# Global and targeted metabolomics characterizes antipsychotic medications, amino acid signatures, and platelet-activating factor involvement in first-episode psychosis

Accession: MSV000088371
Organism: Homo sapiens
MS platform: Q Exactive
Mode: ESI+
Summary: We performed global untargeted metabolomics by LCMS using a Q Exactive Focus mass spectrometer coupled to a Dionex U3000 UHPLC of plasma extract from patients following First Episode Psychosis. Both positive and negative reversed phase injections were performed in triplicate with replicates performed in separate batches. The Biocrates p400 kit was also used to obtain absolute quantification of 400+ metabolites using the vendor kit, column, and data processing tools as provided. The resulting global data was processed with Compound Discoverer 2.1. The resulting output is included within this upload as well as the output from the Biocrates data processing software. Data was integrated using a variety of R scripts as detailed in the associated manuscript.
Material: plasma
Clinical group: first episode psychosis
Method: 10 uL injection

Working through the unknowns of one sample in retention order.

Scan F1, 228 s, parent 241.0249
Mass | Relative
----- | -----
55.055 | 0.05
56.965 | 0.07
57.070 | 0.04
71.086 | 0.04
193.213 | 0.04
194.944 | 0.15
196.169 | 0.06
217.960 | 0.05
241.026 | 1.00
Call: Small ions: 55.055 C4H7+. No confident formula. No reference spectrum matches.

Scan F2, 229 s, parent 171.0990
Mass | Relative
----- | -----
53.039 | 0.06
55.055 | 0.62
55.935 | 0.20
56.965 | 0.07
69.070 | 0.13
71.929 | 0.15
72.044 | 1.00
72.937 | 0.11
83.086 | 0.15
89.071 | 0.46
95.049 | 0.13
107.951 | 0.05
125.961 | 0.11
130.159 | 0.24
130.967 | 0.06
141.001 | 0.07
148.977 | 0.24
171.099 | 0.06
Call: No confident formula. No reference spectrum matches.

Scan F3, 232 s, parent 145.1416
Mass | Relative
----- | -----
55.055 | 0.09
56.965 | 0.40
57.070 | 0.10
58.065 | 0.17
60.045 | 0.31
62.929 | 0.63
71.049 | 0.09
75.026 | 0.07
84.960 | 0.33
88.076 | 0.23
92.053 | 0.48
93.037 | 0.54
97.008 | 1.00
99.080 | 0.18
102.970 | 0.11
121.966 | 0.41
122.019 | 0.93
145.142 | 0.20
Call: Best ion formula, uncertain: C8H18NO+. What was isolated is the M+1 isotope of that ion.

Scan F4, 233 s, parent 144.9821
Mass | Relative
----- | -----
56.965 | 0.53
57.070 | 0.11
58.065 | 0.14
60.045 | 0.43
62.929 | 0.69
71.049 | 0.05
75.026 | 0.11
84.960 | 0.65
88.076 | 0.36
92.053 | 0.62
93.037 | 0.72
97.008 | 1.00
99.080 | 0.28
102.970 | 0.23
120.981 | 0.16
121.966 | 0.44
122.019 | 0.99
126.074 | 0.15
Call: No confident formula. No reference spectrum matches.

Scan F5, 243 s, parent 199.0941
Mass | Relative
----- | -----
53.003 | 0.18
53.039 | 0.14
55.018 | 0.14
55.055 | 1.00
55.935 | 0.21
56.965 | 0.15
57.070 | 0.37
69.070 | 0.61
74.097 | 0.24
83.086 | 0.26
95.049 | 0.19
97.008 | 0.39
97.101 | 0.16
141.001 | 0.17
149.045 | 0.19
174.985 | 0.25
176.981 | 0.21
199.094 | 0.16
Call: Small ions: 97.101 C7H13+, 83.086 C6H11+, 69.070 C5H9+, 57.070 C4H9+, 55.055 C4H7+. No confident formula. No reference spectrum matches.

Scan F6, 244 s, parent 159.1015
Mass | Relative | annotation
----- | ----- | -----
50.016 | 0.27 | C4H2+•
51.023 | 0.29 | C4H3+
53.039 | 0.34 | C4H5+
55.055 | 0.11 | C4H7+
55.935 | 0.35 | 
72.937 | 0.14 | 
77.039 | 0.11 | C6H5+
90.948 | 0.07 | 
95.049 | 1.00 | C6H7O+
95.086 | 0.05 | C7H11+
96.052 | 0.11 | 
97.008 | 0.25 | 
105.045 | 0.19 | 
125.003 | 0.19 | 
141.001 | 0.30 | 
141.091 | 0.06 | C8H13O2+
142.004 | 0.05 | 
146.961 | 0.07 | 
Call: Ion C8H15O3+, likely [M+H]+ of C8H14O3; structure open.

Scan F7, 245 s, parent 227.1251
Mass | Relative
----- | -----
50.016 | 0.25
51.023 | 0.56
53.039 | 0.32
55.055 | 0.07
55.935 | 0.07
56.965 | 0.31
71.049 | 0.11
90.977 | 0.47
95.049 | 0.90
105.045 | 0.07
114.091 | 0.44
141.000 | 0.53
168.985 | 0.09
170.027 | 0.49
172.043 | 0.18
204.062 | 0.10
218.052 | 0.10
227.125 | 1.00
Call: Best ion formula, uncertain: C10H20NaO4+. The call may need more than this one scan.

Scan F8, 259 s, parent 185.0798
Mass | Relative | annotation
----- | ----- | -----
51.023 | 0.12 | C4H3+
55.055 | 1.00 | C4H7+
55.935 | 0.34 | 
56.965 | 0.57 | 
57.070 | 0.71 | C4H9+
57.935 | 0.17 | 
69.070 | 0.72 | C5H9+
72.937 | 0.18 | 
79.054 | 0.16 | C6H7+
83.086 | 0.22 | C6H11+
84.104 | 0.13 | 
93.037 | 0.76 | 
125.109 | 0.14 | 
185.079 | 0.28 | C9H13O4+ precursor
Call: Ion C9H13O4+, likely [M+H]+ of C9H12O4; structure open.

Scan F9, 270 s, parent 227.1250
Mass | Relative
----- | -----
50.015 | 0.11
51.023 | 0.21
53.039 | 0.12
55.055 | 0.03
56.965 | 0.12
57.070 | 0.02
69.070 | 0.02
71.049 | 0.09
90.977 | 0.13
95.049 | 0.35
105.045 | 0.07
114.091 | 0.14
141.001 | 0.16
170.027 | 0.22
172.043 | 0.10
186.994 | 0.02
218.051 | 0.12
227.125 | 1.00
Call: Best ion formula, uncertain: C10H20NaO4+. The call may need more than this one scan.

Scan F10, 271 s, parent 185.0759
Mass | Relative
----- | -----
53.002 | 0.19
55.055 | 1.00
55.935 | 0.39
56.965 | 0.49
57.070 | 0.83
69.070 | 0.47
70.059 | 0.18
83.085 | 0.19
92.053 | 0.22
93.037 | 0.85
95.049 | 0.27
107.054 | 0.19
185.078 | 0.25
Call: Small ions: 83.085 C6H11+, 69.070 C5H9+, 57.070 C4H9+, 55.055 C4H7+. No confident formula. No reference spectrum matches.

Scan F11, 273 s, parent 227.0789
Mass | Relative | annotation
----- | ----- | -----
50.016 | 0.20 | C4H2+•
51.023 | 0.37 | C4H3+
53.039 | 0.21 | C4H5+
56.965 | 0.34 | 
72.937 | 0.04 | 
90.977 | 0.14 | 
95.049 | 0.50 | C6H7O+
96.006 | 0.22 | C2H3NNaO2+
105.045 | 0.07 | C6H5N2+
114.092 | 0.27 | 
141.000 | 0.35 | 
170.027 | 0.38 | 
172.042 | 0.11 | 
182.058 | 0.13 | C10H9NNaO+
204.063 | 0.07 | 
210.053 | 0.21 | C11H9NNaO2+
218.052 | 0.13 | 
227.079 | 1.00 | C11H12N2NaO2+ precursor
Call: Likely Tryptophan, NC(Cc1c[nH]c2ccccc12)C(=O)O (C11H12N2O2, [M+Na]+). Likely class: Indoles and derivatives.
Chance of each structure for C11H12N2O2 [M+Na]+: Tryptophan, NC(Cc1c[nH]c2ccccc12)C(=O)O 0.83; Isotryptophan, NC(Cc1cc2ccccc2[nH]1)C(=O)O 0.03; other 0.14

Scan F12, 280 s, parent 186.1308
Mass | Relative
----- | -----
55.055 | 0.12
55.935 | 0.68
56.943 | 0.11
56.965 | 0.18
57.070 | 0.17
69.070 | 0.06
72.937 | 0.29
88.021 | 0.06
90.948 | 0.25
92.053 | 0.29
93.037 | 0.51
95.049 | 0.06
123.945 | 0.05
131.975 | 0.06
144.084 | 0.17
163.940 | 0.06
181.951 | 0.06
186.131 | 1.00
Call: Mass differences fit C3H6 to 144.084. Small ions: 69.070 C5H9+, 57.070 C4H9+, 55.055 C4H7+. No confident formula. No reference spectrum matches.

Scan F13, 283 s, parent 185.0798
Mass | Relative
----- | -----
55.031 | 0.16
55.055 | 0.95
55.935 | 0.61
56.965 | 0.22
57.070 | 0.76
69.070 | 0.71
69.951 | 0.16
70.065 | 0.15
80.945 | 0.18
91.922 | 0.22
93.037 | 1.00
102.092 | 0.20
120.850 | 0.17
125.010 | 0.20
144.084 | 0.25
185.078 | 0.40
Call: Small ions: 69.070 C5H9+, 57.070 C4H9+, 55.055 C4H7+. No confident formula. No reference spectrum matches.

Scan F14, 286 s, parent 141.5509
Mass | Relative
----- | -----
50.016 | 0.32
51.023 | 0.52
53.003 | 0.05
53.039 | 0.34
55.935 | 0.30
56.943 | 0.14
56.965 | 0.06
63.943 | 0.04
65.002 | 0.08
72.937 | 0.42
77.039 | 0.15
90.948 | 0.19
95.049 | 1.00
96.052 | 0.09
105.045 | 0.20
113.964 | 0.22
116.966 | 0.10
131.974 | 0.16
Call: No confident formula. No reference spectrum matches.

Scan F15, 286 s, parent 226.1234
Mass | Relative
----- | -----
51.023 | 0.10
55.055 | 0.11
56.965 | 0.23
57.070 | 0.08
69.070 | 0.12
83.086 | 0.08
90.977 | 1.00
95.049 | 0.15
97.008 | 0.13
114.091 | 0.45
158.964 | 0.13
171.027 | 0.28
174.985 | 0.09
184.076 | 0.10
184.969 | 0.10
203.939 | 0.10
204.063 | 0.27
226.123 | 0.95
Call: Best ion formula, uncertain: C15H16NO+. The call may need more than this one scan.
